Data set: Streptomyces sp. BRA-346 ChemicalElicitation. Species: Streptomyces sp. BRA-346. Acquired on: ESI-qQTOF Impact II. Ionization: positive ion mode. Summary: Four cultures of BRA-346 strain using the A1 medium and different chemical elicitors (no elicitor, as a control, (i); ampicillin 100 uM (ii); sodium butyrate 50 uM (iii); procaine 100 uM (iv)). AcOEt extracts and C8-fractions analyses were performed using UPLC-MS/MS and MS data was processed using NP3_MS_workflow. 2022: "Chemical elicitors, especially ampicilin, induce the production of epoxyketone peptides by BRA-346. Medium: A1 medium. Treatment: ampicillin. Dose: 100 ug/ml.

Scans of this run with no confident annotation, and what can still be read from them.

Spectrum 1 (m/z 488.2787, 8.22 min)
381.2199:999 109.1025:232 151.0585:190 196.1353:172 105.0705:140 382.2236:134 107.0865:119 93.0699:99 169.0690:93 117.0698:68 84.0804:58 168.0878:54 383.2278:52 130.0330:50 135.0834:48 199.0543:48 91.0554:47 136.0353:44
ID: Fragments with one fitting formula: 117.0698 C9H9+, 109.1025 C8H13+, 107.0865 C8H11+, 105.0705 C8H9+, 93.0699 C7H9+, 84.0804 C5H10N+. Tentative formulas, best first: C23H42N3O6S+, score 0.12. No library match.

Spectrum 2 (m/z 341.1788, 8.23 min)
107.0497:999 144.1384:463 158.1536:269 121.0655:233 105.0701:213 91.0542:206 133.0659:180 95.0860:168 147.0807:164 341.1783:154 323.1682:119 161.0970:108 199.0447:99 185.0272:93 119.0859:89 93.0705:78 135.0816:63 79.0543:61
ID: Mass differences fit H2O to 323.1682. Fragments with one fitting formula: 135.0816 C9H11O+, 121.0655 C8H9O+, 119.0859 C9H11+, 107.0497 C7H7O+, 105.0701 C8H9+, 95.0860 C7H11+, 93.0705 C7H9+, 91.0542 C7H7+, 79.0543 C6H7+. Formula: undetermined. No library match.

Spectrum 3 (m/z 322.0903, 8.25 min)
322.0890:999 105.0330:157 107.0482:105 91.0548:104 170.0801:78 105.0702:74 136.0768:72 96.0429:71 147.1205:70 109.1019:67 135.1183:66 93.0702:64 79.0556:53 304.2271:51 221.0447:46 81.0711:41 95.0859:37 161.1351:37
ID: Fragments with one fitting formula: 136.0768 C8H10NO+, 109.1019 C8H13+, 105.0702 C8H9+, 95.0859 C7H11+, 93.0702 C7H9+, 91.0548 C7H7+, 81.0711 C6H9+. Formula: undetermined. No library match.

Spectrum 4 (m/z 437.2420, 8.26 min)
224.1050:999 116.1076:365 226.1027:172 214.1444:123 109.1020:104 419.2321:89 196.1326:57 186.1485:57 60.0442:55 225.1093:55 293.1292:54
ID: Fragments with one fitting formula: 116.1076 C6H14NO+, 109.1020 C8H13+, 60.0442 C2H6NO+. Formula: undetermined. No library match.

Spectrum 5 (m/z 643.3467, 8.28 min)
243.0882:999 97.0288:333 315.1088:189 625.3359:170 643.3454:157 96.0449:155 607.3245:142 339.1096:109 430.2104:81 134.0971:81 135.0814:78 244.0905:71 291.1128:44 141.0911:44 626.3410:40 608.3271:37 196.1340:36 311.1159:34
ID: Mass differences fit H2O to 625.3359. Fragments with one fitting formula: 135.0814 C9H11O+, 134.0971 C9H12N+, 96.0449 C5H6NO+. Tentative formulas, best first: C31H51N2O12+, score 0.13. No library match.

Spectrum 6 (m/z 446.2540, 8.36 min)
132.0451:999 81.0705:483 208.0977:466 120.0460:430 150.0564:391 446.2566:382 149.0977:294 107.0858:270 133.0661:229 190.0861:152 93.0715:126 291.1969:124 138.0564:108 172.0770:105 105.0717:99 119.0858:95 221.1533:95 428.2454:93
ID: Best ion formula, uncertain: C25H36NO6+.
Annotated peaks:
81.0705 C6H9+
107.0858 C8H11+
119.0858 C9H11+
132.0451 C8H6NO+
133.0661 C9H9O+
138.0564 C7H8NO2+
149.0977 C10H13O+
150.0564 C8H8NO2+
172.0770 C11H10NO+
190.0861 C11H12NO2+
208.0977 C11H14NO3+
291.1969 C18H27O3+
428.2454 C25H34NO5+
446.2566 C25H36NO6+ (precursor)

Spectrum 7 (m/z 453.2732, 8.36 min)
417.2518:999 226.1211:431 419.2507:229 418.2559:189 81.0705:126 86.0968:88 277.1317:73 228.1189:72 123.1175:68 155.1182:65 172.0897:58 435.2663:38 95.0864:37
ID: Mass differences fit 2 H2O to 417.2518. Fragments with one fitting formula: 123.1175 C9H15+, 86.0968 C5H12N+, 81.0705 C6H9+. Formula: undetermined. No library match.

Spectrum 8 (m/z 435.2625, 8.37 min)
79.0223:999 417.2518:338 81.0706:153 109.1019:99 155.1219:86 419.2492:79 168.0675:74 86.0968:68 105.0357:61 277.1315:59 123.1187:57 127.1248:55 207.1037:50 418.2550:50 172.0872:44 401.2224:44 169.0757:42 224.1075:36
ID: Mass differences fit H2O to 417.2518. Fragments with one fitting formula: 109.1019 C8H13+, 86.0968 C5H12N+, 81.0706 C6H9+. Formula: undetermined. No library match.

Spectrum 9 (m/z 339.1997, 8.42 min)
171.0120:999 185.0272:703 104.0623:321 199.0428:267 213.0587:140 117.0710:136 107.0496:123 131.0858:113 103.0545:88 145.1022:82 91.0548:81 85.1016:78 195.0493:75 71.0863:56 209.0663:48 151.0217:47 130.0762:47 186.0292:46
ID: Tentative formulas, best first: C19H31O3S+, score 0.82. If C19H31O3S+: assigned ions: 213.0587 C10H13O3S+, 199.0428 C9H11O3S+, 195.0493 C10H11O2S+, 185.0272 C8H9O3S+, 171.0120 C7H7O3S+, 151.0217 C8H7OS+, 145.1022 C11H13+, 131.0858 C10H11+, 117.0710 C9H9+, 107.0496 C7H7O+, 103.0545 C8H7+, 91.0548 C7H7+, 85.1016 C6H13+, 71.0863 C5H11+. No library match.

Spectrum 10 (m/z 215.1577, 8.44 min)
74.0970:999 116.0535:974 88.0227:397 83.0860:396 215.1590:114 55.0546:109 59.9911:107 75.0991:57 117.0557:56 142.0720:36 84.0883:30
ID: [M+H]+ of C11H22N2S, probably 3-cyclohexyl-1,1-diethylthiourea, CCN(CC)C(=S)NC1CCCCC1.
Chance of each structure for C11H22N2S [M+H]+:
3-cyclohexyl-1,1-diethylthiourea, CCN(CC)C(=S)NC1CCCCC1 (76%)
not listed (24%)
Annotated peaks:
55.0546 C4H7+
59.9911 CH2NS+
74.0970 C4H12N+
83.0860 C6H11+
88.0227 C3H6NS+
116.0535 C5H10NS+
215.1590 C11H23N2S+ (precursor)

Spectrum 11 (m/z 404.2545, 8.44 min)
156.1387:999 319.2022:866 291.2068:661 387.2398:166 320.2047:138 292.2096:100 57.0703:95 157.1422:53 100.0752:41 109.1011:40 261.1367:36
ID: Best ion formula, uncertain: C22H34N3O4+.
Annotated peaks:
57.0703 C4H9+
100.0752 C5H10NO+
109.1011 C8H13+
156.1387 C9H18NO+
291.2068 C17H27N2O2+
319.2022 C18H27N2O3+

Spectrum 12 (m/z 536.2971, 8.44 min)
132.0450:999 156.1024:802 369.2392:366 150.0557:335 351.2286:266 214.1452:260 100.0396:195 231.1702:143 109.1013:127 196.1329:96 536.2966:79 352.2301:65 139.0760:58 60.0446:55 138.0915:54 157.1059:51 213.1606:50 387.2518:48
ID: Fragments with one fitting formula: 109.1013 C8H13+, 100.0396 C4H6NO2+, 60.0446 C2H6NO+. Tentative formulas, best first: C27H42N3O8+, score 0.33. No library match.

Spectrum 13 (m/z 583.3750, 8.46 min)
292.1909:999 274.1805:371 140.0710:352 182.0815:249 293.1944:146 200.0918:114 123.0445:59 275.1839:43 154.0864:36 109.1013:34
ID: Best ion formula, uncertain: C34H51N2O6+.
Annotated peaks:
123.0445 C7H7O2+
140.0710 C7H10NO2+
182.0815 C9H12NO3+
200.0918 C9H14NO4+
274.1805 C17H24NO2+
292.1909 C17H26NO3+

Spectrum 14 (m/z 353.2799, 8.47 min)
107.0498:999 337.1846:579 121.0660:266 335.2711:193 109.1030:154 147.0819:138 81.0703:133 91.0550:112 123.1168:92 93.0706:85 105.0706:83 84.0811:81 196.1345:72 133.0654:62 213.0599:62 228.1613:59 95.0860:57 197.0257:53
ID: Best ion formula, uncertain: C20H37N2O3+.
Annotated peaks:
81.0703 C6H9+
84.0811 C5H10N+
91.0550 C7H7+
93.0706 C7H9+
95.0860 C7H11+
105.0706 C8H9+
107.0498 C7H7O+
121.0660 C8H9O+
123.1168 C9H15+
133.0654 C9H9O+
147.0819 C10H11O+
196.1345 C11H18NO2+
228.1613 C12H22NO3+
335.2711 C20H35N2O2+

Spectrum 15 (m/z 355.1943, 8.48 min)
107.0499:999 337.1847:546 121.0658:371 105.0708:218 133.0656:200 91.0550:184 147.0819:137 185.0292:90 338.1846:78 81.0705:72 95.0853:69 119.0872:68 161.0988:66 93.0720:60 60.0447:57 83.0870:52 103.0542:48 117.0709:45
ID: Best ion formula, uncertain: C19H31O4S+.
Annotated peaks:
81.0705 C6H9+
91.0550 C7H7+
95.0853 C7H11+
103.0542 C8H7+
105.0708 C8H9+
107.0499 C7H7O+
117.0709 C9H9+
121.0658 C8H9O+
133.0656 C9H9O+
147.0819 C10H11O+
337.1847 C19H29O3S+

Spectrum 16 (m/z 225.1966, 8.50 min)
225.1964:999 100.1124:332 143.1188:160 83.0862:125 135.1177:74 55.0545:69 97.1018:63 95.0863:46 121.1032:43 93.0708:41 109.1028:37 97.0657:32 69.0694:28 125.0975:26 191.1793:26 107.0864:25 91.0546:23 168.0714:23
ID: [M+H]+ of C13H24N2O, probably Dicyclohexylurea, O=C(NC1CCCCC1)NC1CCCCC1. Likely class: Organic carbonic acids and derivatives.
Chance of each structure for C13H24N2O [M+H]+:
Dicyclohexylurea, O=C(NC1CCCCC1)NC1CCCCC1 (89%)
not listed (11%)
Annotated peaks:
55.0545 C4H7+
69.0694 C5H9+
83.0862 C6H11+
91.0546 C7H7+
93.0708 C7H9+
95.0863 C7H11+
97.0657 C6H9O+
97.1018 C7H13+
100.1124 C6H14N+
107.0864 C8H11+
125.0975 C8H13O+
135.1177 C10H15+
143.1188 C7H15N2O+
225.1964 C13H25N2O+ (precursor)

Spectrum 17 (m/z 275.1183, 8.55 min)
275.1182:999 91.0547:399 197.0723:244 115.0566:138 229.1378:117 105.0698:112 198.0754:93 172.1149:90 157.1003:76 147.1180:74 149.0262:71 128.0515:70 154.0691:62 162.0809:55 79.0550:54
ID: Best ion formula, uncertain: C18H15N2O+.
Annotated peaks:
79.0550 C6H7+
91.0547 C7H7+
105.0698 C8H9+
197.0723 C12H9N2O+
275.1182 C18H15N2O+ (precursor)

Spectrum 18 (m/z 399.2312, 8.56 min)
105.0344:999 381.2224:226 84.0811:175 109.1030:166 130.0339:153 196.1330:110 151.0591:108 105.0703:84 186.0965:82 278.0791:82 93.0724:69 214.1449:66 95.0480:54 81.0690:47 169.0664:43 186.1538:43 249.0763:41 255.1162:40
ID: Best ion formula, uncertain: C20H35N2O4S+.
Annotated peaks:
84.0811 C5H10N+
105.0344 C7H5O+
105.0703 C8H9+
151.0591 C9H11S+
169.0664 C12H9O+
186.0965 C9H16NOS+
196.1330 C11H18NO2+
214.1449 C11H20NO3+
381.2224 C20H33N2O3S+

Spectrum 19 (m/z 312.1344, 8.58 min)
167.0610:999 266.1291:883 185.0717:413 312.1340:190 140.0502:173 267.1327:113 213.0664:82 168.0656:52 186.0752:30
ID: [M+H]+ of C17H17N3O3; best candidate, uncertain: CC(C)C(NC(=O)c1cc2c(cn1)[nH]c1ccccc12)C(=O)O.
Chance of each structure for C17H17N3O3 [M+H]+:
CC(C)C(NC(=O)c1cc2c(cn1)[nH]c1ccccc12)C(=O)O (56%)
CC(C)C(NC(=O)c1nccc2c1[nH]c1ccccc12)C(=O)O (in silico) (5%)
not listed (39%)
Annotated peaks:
140.0502 C10H6N+
167.0610 C11H7N2+
185.0717 C11H9N2O+
213.0664 C12H9N2O2+
266.1291 C16H16N3O+
312.1340 C17H18N3O3+ (precursor)

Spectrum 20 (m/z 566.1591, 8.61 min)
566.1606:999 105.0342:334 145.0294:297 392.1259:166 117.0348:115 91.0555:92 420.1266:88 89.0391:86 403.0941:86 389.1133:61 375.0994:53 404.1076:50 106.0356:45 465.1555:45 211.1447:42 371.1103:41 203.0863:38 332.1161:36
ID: Mass differences fit C6H10O5 to 404.1076. Fragments with one fitting formula: 91.0555 C7H7+, 89.0391 C7H5+. Formula: undetermined. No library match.

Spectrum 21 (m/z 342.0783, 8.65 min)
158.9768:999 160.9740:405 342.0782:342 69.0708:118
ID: [M+H]+ of C15H17Cl2N3O2, probably Propiconazole, CCCC1COC(Cn2cncn2)(c2ccc(Cl)cc2Cl)O1. Likely class: Benzene and substituted derivatives.
Chance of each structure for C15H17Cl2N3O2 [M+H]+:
Propiconazole, CCCC1COC(Cn2cncn2)(c2ccc(Cl)cc2Cl)O1 (89%)
not listed (11%)
Annotated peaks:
69.0708 C5H9+
158.9768 C7H5Cl2+
342.0782 C15H18Cl2N3O2+ (precursor)

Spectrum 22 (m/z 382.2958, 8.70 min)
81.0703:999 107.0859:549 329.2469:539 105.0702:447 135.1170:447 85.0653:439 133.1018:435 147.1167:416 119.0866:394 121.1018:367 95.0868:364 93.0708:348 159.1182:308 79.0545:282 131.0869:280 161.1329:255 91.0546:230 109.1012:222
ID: Ion C22H40NO4+, likely [M+NH4]+ of C22H36O4; structure open.
Chance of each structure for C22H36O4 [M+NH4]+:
Ciprostene (calcium salt), CCCCCC(O)C=CC1C(O)CC2(C)CC(=CCCCC(=O)O)CC12 (17%)
Clinprost, CCCCCC(O)C=CC1C(O)CC2C=C(CCCCC(=O)OC)CC21 (7%)
not listed (76%)
Annotated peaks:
79.0545 C6H7+
81.0703 C6H9+
85.0653 C5H9O+
91.0546 C7H7+
93.0708 C7H9+
95.0868 C7H11+
105.0702 C8H9+
107.0859 C8H11+
109.1012 C8H13+
119.0866 C9H11+
121.1018 C9H13+
131.0869 C10H11+
133.1018 C10H13+
135.1170 C10H15+
147.1167 C11H15+
159.1182 C12H15+
161.1329 C12H17+

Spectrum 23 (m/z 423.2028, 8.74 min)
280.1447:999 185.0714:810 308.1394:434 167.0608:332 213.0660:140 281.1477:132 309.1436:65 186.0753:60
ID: Tentatively CC(C)CC(NC(=O)c1cc2c(cn1)[nH]c1ccccc12)C(=O)N1CCCC1C(=O)O or a related isomer (C23H26N4O4, [M+H]+). Likely class: Carboxylic acids and derivatives.
Chance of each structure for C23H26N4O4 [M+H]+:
CC(C)CC(NC(=O)c1cc2c(cn1)[nH]c1ccccc12)C(=O)N1CCCC1C(=O)O (66%)
CCC(C)C(NC(=O)c1cc2c(cn1)[nH]c1ccccc12)C(=O)N1CCCC1C(=O)O (6%)
not listed (28%)
Annotated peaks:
167.0608 C11H7N2+
185.0714 C11H9N2O+
213.0660 C12H9N2O2+
280.1447 C17H18N3O+
308.1394 C18H18N3O2+

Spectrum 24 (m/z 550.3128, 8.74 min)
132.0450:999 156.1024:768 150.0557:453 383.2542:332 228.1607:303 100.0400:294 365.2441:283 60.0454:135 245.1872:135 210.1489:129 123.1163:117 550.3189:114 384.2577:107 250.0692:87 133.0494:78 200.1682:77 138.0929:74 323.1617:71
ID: Fragments with one fitting formula: 100.0400 C4H6NO2+, 60.0454 C2H6NO+. Tentative formulas, best first: C28H44N3O8+, score 0.28. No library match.

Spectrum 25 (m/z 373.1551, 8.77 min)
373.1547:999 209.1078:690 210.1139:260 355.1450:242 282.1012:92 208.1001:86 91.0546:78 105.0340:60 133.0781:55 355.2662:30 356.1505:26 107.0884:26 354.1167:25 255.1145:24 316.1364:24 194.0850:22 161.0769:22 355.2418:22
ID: Mass differences fit H2O to 355.1450. Tentative formulas, best first: C20H22FN2O4+, score 0.55. If right, neutral C20H21FN2O4, [M+H]+. If C20H22FN2O4+: fragments: 355.1450 C20H20FN2O3+, 209.1078 C14H13N2+, 133.0781 C5H10FN2O+, 105.0340 C7H5O+, 91.0546 C7H7+. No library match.
